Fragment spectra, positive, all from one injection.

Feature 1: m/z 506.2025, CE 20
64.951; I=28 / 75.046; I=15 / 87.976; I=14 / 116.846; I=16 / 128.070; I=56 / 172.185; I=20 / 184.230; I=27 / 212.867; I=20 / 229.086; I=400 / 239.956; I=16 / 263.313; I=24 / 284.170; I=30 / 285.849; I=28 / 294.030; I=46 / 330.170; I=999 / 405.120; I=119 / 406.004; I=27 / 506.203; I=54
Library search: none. Ranked ion formulas (unconfirmed): C25H32NO10+ 0.82. If C25H32NO10+: fragment formulas: 405.120 C20H21O9+, 330.170 C19H24NO4+, 229.086 C14H13O3+. Precursor loses C6H8O6 to 330.170.

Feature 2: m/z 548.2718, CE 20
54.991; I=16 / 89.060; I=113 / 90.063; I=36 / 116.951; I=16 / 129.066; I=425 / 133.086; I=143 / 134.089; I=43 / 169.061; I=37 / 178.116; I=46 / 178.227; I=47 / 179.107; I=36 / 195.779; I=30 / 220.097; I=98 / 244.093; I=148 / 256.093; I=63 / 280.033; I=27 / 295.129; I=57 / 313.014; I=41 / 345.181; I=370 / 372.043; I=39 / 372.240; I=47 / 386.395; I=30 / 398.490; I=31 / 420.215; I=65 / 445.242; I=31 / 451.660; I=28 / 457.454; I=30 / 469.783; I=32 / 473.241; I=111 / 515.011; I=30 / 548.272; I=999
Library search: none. Ranked ion formulas (unconfirmed): C26H38N5O8+ 0.12. Precursor loses C2H5NO2 to 473.241, C6H8O6 to 372.240. Fragments with one fitting formula: 133.086 C6H13O3+, 129.066 C5H9N2O2+, 89.060 C4H9O2+. Often a marker: 133.086 (polyethylene glycol unit), 89.060 (polyethylene glycol unit); isomers are possible.

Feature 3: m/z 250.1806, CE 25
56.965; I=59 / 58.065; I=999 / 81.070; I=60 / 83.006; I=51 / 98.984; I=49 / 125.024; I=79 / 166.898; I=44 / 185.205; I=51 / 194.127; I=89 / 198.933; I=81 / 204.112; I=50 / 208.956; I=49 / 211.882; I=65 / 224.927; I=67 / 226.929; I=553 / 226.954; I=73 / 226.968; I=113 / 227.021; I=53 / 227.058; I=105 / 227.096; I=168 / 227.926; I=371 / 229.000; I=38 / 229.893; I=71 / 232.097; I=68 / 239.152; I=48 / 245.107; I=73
The ion is C15H24NO2+. A better scan would help confirm this. Much of the strong signal is not assigned to this ion.

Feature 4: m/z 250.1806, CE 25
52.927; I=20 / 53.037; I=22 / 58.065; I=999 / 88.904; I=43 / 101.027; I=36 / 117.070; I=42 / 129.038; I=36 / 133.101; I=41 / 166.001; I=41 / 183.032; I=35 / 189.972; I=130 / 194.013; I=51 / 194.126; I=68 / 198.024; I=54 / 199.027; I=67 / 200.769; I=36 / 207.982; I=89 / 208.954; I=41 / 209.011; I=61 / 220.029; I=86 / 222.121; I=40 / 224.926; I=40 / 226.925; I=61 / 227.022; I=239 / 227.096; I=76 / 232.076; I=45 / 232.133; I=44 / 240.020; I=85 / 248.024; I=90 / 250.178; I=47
Likely formula C15H23NO2 ([M+H]+, ion C15H24NO2+).
Chance of each structure for C15H23NO2 [M+H]+: N,O-Desmethyltramadol, CN(C)CC1CCCCC1(O)c1cccc(O)c1: 43% | COc1cccc(C2(O)CCCC2CN(C)C)c1: 3% | something else: 54%
Fragment ions: 250.178: precursor | 133.101: C10H13+ loss of C5H11NO2 | 117.070: C9H9+ loss of C6H15NO2 | 58.065: C3H8N+ loss of C12H16O2

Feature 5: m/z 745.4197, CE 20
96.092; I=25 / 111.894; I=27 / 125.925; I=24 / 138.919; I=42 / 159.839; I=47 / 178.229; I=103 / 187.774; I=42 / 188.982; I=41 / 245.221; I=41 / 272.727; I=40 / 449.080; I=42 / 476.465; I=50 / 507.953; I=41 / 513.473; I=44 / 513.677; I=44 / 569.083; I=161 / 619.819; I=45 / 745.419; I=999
Ion formula probably C32H66NaO17+. Another ion of the same compound would help confirm this.

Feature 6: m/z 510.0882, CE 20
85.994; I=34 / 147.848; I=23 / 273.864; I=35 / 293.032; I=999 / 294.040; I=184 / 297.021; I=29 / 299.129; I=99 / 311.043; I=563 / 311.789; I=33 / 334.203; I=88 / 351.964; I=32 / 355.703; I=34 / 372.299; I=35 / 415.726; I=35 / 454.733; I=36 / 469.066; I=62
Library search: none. Ranked ion formulas (unconfirmed): C21H20NO14+ 0.86.

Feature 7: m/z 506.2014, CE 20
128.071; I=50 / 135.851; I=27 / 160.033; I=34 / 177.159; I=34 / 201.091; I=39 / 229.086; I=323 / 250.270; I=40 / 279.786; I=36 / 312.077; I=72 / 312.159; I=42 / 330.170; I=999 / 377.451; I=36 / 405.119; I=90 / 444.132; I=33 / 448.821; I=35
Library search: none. No confident formula. Precursor loses C6H8O6 to 330.170. Fragments with one fitting formula: 128.071 C6H10NO2+.

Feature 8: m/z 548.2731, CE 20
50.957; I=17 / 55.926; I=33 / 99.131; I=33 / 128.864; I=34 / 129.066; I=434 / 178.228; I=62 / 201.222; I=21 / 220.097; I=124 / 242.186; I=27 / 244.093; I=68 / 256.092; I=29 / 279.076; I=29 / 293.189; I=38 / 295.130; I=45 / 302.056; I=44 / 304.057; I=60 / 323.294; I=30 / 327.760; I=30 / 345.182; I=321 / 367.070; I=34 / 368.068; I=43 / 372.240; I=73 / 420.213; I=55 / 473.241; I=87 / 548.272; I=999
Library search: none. No confident formula. Precursor loses C2H5NO2 to 473.241. Fragments with one fitting formula: 129.066 C5H9N2O2+.

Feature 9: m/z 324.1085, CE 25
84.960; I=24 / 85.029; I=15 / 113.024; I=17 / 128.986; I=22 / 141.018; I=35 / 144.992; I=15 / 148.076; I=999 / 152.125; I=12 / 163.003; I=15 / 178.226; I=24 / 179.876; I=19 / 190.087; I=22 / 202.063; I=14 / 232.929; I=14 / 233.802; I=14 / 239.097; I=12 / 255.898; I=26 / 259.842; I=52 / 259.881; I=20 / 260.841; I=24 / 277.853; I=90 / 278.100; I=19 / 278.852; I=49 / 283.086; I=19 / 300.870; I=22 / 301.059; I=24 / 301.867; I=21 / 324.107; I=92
Likely formula C15H17NO7 ([M+H]+, ion C15H18NO7+). Likely class: Organooxygen compounds. A better scan would help confirm this.
Fragment ions: 324.107: precursor | 148.076: C9H10NO+ loss of C6H8O6

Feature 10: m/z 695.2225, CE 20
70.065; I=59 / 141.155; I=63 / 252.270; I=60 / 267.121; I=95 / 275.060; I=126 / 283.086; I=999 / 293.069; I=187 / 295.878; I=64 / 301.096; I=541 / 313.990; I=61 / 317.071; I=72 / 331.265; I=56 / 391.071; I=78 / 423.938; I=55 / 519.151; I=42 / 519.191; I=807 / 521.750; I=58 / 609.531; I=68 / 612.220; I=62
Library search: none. No confident formula. Precursor loses C6H8O6 to 519.191. Fragments with one fitting formula: 70.065 C4H8N+.

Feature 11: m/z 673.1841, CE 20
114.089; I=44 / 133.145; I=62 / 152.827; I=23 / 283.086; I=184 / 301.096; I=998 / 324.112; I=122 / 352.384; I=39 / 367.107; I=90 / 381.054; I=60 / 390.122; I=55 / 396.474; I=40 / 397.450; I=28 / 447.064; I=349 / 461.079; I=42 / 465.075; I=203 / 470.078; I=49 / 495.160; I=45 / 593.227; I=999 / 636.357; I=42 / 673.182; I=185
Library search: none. No confident formula. Precursor loses SO3 to 593.227. Fragments with one fitting formula: 133.145 C5H17N4+.

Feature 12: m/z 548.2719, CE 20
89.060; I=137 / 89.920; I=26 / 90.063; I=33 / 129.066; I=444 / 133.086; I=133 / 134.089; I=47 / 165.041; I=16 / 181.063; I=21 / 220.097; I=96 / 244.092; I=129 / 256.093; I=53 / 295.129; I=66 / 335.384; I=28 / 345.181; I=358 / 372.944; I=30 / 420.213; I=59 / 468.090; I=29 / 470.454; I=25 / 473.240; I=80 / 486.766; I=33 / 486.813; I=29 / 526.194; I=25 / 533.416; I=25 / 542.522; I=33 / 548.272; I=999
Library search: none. Ranked ion formulas (unconfirmed): C26H38N5O8+ 0.13. Precursor loses C2H5NO2 to 473.240. Fragments with one fitting formula: 133.086 C6H13O3+, 129.066 C5H9N2O2+, 89.060 C4H9O2+. Often a marker: 133.086 (polyethylene glycol unit), 89.060 (polyethylene glycol unit); isomers are possible.

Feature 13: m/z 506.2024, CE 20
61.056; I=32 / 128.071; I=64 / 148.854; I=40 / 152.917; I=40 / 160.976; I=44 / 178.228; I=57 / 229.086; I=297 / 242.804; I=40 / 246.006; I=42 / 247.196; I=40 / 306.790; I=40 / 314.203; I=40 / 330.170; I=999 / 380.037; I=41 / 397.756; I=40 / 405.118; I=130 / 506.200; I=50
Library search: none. Ranked ion formulas (unconfirmed): C25H32NO10+ 0.76. If C25H32NO10+: main product ions: 405.118 C20H21O9+, 330.170 C19H24NO4+, 229.086 C14H13O3+. Precursor loses C6H8O6 to 330.170.

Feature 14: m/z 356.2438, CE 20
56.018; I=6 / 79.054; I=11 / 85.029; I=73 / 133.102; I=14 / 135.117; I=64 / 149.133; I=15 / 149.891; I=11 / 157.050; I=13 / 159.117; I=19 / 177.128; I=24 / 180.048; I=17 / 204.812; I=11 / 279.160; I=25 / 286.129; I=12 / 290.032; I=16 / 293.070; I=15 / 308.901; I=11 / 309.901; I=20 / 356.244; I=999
Ion formula probably C19H34NO5+.
Fragment ions: 356.244: precursor | 279.160: C16H23O4+ loss of C3H11NO | 177.128: C12H17O+ loss of C7H17NO4 | 159.117: C12H15+ loss of C7H19NO5 | 157.050: C7H9O4+ loss of C12H25NO | 149.133: C11H17+ | 135.117: C10H15+ | 133.102: C10H13+ | 85.029: C4H5O2+ | 79.054: C6H7+

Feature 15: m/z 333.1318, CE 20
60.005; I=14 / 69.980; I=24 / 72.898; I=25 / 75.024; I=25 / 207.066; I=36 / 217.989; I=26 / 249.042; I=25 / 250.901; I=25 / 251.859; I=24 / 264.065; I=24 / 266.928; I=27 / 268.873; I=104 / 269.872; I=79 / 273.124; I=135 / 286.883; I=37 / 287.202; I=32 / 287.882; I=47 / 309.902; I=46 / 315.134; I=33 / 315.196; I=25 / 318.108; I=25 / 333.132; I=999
Ion formula probably C16H22NaO6+. A better scan would help confirm this.

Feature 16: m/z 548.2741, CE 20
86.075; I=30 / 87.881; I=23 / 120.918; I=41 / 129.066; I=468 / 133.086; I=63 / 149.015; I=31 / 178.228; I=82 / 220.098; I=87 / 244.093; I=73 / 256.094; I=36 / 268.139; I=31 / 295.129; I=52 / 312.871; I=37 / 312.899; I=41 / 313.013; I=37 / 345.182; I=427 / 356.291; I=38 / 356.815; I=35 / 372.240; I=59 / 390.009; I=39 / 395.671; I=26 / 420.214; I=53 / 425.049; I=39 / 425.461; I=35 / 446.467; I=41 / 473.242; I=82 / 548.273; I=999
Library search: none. No confident formula. Precursor loses C2H5NO2 to 473.242. Fragments with one fitting formula: 133.086 C6H13O3+, 129.066 C5H9N2O2+.

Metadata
Source given for the study: Homo sapiens
Dataset: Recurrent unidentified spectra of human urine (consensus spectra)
